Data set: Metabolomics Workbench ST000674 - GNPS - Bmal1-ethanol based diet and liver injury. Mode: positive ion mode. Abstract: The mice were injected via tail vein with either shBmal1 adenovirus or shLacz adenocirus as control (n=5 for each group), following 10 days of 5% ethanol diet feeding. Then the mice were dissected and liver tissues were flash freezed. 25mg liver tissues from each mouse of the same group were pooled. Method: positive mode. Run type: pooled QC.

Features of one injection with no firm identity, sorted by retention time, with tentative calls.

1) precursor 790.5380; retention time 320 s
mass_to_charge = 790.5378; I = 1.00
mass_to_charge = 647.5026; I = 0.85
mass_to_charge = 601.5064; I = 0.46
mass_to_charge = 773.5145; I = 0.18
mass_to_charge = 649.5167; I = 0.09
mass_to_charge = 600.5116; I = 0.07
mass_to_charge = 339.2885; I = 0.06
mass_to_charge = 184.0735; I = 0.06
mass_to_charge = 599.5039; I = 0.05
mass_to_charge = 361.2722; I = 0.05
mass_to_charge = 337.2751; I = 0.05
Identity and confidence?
Best ion formula, uncertain: C45H77NO8P+. Estimated probability 0.64.
Fragment ions: 790.5378 = C45H77NO8P+ precursor | 773.5145 = C45H74O8P+ (NH3 lost) | 600.5116 = C35H71NO4P+ (C10H6O4 lost) | 599.5039 = C39H67O4+ (C6H10NO4P lost) | 339.2885 = C21H39O3+ | 337.2751 = C21H37O3+ | 184.0735 = C5H15NO4P+

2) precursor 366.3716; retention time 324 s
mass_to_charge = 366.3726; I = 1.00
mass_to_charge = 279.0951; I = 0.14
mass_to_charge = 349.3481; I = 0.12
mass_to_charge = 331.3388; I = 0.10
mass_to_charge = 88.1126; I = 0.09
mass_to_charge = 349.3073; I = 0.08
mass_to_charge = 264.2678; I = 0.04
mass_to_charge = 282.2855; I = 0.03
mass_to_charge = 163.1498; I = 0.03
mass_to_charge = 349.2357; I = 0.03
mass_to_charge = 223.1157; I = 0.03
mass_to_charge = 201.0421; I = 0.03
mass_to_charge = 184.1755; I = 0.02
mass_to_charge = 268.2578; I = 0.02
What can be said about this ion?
Small ions: 88.1126 C5H14N+. Formula: undetermined. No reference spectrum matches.

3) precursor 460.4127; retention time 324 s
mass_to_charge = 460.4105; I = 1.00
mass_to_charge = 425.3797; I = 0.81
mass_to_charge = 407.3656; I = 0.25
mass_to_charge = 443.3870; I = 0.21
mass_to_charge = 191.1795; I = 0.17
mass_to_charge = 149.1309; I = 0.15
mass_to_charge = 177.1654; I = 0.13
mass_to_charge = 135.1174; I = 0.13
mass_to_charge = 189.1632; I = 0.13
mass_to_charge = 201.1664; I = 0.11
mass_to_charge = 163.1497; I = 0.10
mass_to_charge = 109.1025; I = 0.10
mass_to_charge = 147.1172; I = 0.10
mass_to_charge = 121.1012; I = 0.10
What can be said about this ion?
Precursor loses NH3 to 443.3870. Small ions: 147.1172 C11H15+, 135.1174 C10H15+, 121.1012 C9H13+. Formula: undetermined. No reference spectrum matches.

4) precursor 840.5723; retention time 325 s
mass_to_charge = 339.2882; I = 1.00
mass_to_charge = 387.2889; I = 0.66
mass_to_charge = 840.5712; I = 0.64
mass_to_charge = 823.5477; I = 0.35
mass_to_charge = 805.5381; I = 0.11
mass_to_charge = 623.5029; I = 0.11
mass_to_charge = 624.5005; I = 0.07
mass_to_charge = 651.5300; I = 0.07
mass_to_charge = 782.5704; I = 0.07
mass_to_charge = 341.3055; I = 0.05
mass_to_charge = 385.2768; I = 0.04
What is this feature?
Precursor loses NH3 to 823.5477, H2O + NH3 to 805.5381. Formula: undetermined. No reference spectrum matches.

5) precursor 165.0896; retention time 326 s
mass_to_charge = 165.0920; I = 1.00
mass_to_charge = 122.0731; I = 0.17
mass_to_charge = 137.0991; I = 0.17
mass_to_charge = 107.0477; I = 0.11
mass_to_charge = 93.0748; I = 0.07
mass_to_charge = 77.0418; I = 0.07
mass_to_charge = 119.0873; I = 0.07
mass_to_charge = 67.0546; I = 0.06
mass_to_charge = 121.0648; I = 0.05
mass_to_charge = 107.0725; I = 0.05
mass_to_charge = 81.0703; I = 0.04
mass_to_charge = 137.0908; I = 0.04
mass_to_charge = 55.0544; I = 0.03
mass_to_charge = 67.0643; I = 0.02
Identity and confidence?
Small ions: 81.0703 C6H9+, 67.0546 C5H7+, 55.0544 C4H7+. Formula: undetermined. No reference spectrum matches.

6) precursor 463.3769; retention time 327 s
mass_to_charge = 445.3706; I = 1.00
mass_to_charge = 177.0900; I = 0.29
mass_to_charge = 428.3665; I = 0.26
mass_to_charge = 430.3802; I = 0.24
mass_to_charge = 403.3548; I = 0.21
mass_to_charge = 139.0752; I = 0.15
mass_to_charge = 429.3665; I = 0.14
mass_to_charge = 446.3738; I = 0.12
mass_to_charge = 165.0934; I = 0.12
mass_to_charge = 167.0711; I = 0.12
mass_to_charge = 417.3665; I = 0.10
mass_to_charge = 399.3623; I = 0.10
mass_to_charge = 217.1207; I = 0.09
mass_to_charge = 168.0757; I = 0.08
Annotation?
Ranked ion formulas (unconfirmed): C29H51O4+, score 0.42. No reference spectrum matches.

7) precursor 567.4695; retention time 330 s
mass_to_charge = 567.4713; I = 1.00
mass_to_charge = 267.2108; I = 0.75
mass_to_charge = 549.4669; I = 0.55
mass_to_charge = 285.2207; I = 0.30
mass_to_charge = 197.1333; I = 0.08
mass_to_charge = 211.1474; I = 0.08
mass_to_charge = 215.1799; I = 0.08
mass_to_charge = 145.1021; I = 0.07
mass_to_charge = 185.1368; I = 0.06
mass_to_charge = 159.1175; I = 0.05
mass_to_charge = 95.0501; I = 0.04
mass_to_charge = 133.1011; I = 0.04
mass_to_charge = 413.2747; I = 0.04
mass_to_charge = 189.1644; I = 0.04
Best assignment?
Small ions: 159.1175 C12H15+, 145.1021 C11H13+, 133.1011 C10H13+, 95.0501 C6H7O+. Formula: undetermined. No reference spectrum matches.

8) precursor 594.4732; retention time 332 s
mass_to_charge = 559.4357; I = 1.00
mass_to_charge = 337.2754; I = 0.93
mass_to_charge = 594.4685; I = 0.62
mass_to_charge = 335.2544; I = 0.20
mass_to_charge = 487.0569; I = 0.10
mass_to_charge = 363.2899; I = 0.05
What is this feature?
Ranked ion formulas (unconfirmed): C35H64NO6+, score 0.79. Under C35H64NO6+: fragments: 559.4357 C35H59O5+, 363.2899 C23H39O3+, 337.2754 C21H37O3+. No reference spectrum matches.

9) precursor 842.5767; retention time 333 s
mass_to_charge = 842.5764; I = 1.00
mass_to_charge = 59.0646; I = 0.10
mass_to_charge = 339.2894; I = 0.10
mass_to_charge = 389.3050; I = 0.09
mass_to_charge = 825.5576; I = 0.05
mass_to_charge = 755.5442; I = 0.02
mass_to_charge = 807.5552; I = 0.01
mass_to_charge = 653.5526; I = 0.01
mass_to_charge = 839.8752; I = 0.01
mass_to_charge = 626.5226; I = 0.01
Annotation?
Best ion formula, uncertain: C50H76N5O6+. Another ion of the same compound would help confirm this. Estimated probability 0.85.
Fragment ions: 842.5764 = C50H76N5O6+ precursor | 825.5576 = C50H73N4O6+ (NH3 lost) | 626.5226 = C34H68N5O5+ | 389.3050 = C25H41O3+ | 339.2894 = C21H39O3+

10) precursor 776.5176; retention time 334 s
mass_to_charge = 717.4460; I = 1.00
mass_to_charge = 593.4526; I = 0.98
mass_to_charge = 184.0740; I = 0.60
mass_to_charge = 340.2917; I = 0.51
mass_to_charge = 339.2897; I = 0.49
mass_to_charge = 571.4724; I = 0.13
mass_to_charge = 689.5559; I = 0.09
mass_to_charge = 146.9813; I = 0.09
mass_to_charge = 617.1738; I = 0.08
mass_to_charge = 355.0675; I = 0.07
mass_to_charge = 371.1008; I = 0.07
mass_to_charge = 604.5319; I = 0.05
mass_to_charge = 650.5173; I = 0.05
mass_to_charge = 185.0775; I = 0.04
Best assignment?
Best ion formula, uncertain: C44H75NO8P+. Estimated probability 0.81.
Fragment ions: 650.5173 = C42H68NO4+ (C2H7O4P lost) | 604.5319 = C38H70NO4+ (C6H5O4P lost) | 593.4526 = C32H66O7P+ (C12H9NO lost) | 571.4724 = C37H63O4+ | 339.2897 = C21H39O3+ | 184.0740 = C5H15NO4P+

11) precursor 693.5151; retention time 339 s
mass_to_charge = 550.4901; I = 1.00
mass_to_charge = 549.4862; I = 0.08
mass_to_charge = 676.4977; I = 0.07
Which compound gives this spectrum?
Ranked ion formulas (unconfirmed): C36H74N2O8P+, score 0.12. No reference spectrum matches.

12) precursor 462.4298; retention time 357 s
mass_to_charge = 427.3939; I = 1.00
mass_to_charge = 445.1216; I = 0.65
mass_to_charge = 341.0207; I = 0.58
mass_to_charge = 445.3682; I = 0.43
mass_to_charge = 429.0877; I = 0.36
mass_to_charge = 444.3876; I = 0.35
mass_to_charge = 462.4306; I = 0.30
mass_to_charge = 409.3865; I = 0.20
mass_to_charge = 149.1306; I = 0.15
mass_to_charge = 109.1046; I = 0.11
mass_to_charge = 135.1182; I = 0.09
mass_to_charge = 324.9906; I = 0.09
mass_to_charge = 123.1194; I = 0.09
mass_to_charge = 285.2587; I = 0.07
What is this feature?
Precursor loses H2O + NH3 to 427.3939. Formula: undetermined. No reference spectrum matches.

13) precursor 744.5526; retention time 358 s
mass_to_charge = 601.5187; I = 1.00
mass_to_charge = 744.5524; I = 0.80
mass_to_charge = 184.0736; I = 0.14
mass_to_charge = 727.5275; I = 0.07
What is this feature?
Best ion formula, uncertain: C41H79NO8P+. Class: Glycerophospholipids. Estimated probability 0.82.
Possible structures for C41H75O8P [M+NH4]+ (probability): CCCCCC=CCC=CCCCCCCCC(=O)OC(COC(=O)CCCCCCCC=CCCCCCCCC)COP(=O)(O)OCC, p=0.20 | CCCCCC=CCC=CCC=CCCCCCCC(=O)OC(COC(=O)CCCCCCCCCCCCCCC)COP(=O)(O)OCC, p=0.05 | something else, p=0.75
Fragment ions: 744.5524 = C41H79NO8P+ precursor | 727.5275 = C41H76O8P+ (NH3 lost) | 601.5187 = C39H69O4+ (C2H10NO4P lost) | 184.0736 = C5H15NO4P+

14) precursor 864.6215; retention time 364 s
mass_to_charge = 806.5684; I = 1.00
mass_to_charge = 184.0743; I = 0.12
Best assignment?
Best ion formula, uncertain: C46H88NO13+. What was isolated is the M+2 isotope of that ion.

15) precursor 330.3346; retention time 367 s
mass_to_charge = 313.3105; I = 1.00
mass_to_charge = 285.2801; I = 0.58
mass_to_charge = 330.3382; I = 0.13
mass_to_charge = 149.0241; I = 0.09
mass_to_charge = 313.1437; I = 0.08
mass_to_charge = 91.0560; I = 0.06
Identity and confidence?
Tentatively the lipid FA 18:0 ethyl ester (C20H40O2, [M+NH4]+). Estimated probability 0.64.
Fragment ions: 330.3382 = C20H44NO2+ precursor | 313.3105 = C20H41O2+ (NH3 lost) | 285.2801 = C18H37O2+ (C2H7N lost)

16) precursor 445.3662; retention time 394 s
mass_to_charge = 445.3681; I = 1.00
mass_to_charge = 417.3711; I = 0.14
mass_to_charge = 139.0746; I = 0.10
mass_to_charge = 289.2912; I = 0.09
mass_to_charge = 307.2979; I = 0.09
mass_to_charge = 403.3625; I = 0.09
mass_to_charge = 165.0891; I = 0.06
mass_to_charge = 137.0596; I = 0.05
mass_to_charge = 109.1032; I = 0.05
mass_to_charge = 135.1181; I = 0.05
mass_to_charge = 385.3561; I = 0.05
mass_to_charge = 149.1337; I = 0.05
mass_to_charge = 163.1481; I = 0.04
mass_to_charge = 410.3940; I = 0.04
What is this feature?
The ion is C29H49O3+. A better scan would help confirm this.

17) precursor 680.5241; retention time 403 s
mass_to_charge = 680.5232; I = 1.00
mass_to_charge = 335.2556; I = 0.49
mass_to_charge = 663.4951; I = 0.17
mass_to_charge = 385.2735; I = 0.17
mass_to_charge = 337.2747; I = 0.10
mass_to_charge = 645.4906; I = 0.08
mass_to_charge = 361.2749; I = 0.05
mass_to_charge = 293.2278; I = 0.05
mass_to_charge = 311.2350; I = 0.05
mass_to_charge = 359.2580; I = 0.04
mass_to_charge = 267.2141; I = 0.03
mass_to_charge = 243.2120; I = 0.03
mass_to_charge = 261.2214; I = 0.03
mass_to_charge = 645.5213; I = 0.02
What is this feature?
The ion is C43H70NO5+.

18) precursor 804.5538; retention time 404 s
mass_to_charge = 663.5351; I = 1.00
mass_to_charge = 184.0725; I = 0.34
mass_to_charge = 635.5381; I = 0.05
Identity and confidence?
Best ion formula, uncertain: C46H79NO8P+. Class: Glycerophospholipids. Estimated probability 0.85.
Fragment ions: 663.5351 = C44H71O4+ (C2H8NO4P lost) | 184.0725 = C9H12O4+•

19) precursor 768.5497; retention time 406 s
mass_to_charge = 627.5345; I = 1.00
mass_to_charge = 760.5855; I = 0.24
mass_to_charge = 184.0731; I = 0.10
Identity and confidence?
Best ion formula, uncertain: C43H79NO8P+. Estimated probability 0.78.
Fragment ions: 627.5345 = C41H71O4+ (C2H8NO4P lost) | 184.0731 = C5H15NO4P+

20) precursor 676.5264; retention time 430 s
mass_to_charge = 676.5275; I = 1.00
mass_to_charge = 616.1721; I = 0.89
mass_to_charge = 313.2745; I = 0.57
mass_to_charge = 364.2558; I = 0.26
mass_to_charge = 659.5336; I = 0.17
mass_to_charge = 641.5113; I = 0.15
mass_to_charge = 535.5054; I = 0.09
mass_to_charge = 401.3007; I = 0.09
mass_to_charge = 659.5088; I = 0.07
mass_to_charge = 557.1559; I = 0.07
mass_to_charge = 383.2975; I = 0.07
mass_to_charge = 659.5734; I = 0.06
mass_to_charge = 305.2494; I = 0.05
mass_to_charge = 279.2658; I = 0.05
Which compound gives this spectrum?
The ion is C37H75NO7P+.

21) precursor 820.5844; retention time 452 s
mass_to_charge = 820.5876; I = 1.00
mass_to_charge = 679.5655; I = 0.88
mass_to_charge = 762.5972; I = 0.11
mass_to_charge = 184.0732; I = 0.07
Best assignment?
Best ion formula, uncertain: C47H83NO8P+.

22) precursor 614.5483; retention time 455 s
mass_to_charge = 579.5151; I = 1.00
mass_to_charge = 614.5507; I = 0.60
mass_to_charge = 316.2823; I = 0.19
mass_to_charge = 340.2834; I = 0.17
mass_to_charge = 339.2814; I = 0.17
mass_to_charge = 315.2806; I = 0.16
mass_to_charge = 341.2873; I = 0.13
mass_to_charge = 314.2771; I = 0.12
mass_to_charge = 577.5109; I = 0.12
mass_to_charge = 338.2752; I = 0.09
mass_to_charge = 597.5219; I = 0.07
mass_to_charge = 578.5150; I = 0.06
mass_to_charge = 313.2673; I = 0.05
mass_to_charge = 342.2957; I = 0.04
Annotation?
Tentatively the lipid Cer 38:2;O2 (C38H73NO3, [M+Na]+). Another ion of the same compound would help confirm this. Estimated probability 0.53.
Fragment ions: 614.5507 = C38H73NNaO3+ precursor | 597.5219 = C38H70NaO3+ (NH3 lost) | 340.2834 = C18H39NNaO3+

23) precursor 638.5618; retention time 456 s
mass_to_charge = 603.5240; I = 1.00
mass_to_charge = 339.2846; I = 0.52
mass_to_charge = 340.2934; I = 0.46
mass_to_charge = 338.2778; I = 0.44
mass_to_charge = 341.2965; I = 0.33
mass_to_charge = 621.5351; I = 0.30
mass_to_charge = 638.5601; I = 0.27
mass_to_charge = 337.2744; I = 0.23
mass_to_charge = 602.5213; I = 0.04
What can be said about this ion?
Best ion formula, uncertain: C39H74NO5+. What was isolated is the M+2 isotope of that ion.

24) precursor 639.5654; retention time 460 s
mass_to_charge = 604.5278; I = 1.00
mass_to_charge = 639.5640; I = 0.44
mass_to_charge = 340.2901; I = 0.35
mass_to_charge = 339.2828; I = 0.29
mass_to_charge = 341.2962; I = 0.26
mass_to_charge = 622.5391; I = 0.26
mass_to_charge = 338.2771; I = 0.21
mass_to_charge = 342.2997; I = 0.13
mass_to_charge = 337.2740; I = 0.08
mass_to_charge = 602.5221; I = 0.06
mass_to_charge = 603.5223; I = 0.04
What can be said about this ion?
The ion is C38H75N2O5+. Another ion of the same compound would help confirm this.

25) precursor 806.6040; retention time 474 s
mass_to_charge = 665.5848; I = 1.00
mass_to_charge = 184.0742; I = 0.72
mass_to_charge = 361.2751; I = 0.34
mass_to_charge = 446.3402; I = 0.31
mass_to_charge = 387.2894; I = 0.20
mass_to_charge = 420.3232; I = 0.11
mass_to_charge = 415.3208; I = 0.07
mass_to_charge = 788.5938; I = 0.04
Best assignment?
The ion is C47H85NO7P+. Class: Glycerophospholipids. Estimated probability 0.98.
Fragment ions: 788.5938 = C47H83NO6P+ (H2O lost) | 446.3402 = C24H49NO4P+ | 420.3232 = C22H47NO4P+ | 415.3208 = C27H43O3+ | 387.2894 = C25H39O3+ | 361.2751 = C23H37O3+ | 184.0742 = C5H15NO4P+

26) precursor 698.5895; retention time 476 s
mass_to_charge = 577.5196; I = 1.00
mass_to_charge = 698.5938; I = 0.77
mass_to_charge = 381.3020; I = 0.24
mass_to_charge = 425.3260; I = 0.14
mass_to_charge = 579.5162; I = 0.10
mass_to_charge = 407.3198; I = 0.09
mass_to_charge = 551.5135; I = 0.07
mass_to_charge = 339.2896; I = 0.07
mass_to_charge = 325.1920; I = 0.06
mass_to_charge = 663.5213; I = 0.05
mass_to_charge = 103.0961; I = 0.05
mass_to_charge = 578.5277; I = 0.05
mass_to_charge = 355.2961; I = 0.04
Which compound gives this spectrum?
Best ion formula, uncertain: C41H80NO7+.
Fragment ions: 698.5938 = C41H80NO7+ precursor | 579.5162 = C40H67O2+ (CH13NO5 lost) | 577.5196 = C37H69O4+ (C4H11NO3 lost) | 425.3260 = C25H45O5+ | 381.3020 = C23H41O4+ | 339.2896 = C21H39O3+

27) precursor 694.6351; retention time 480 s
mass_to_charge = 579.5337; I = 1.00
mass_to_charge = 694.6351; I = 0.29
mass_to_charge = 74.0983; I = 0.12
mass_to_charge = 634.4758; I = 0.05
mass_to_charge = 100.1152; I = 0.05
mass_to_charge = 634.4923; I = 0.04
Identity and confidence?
Ranked ion formulas (unconfirmed): C43H84NO5+, score 0.35. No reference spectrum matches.

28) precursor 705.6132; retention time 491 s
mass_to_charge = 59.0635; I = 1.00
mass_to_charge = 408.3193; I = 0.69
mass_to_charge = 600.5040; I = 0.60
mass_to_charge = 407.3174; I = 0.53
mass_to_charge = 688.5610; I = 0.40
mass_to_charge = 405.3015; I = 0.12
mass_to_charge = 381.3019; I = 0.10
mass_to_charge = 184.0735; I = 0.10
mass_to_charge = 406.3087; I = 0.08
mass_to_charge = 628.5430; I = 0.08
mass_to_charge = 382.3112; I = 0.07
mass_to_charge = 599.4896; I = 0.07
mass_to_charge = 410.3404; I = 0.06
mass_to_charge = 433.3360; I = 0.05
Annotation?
Best ion formula, uncertain: C43H81N2O5+. Another ion of the same compound would help confirm this.

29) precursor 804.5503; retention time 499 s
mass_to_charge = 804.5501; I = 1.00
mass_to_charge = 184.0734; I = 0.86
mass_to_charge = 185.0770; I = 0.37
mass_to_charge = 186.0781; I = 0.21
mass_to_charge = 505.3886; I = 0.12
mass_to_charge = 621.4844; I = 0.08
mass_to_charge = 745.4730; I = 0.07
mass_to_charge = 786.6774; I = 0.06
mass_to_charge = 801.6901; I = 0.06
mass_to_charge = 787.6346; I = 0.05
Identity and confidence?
Best ion formula, uncertain: C44H80NNaO8P+. Class: Glycerophospholipids. Estimated probability 0.73.
